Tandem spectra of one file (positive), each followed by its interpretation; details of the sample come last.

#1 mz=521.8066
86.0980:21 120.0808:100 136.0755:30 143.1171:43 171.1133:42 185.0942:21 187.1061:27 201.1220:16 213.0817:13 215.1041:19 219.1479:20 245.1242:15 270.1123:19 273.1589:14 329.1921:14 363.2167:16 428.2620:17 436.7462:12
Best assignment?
Unknown. It comes off at 4.1 min.

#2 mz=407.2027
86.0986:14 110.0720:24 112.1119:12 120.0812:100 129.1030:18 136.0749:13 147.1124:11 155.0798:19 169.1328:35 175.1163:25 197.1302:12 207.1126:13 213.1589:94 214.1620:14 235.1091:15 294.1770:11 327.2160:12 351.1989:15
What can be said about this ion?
Fragments with one fitting formula: 129.1030 C6H13N2O+, 112.1119 C7H14N+. It comes off at 4.1 min.

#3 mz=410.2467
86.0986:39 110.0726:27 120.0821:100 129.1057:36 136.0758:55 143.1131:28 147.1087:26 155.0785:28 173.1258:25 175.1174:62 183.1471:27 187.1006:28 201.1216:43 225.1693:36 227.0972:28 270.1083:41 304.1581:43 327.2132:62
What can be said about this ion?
Not annotated. It comes off at 4.1 min.

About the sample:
Organism: Mus musculus
Mass spectrometer: maXis
Preparation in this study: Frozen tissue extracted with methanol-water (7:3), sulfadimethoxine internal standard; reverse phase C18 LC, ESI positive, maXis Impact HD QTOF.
This injection: material: ileum; treatment: gavage of Glycocholic acid; extract: methanol-water (7:3); method: C18 reverse phase, ESI positive, maXis Impact HD; background: antibiotic treated (ampicillin, vancomycin, neomycin, metronidazole); health: healthy
Data set: Antibiotic Mice All Tissue
MassIVE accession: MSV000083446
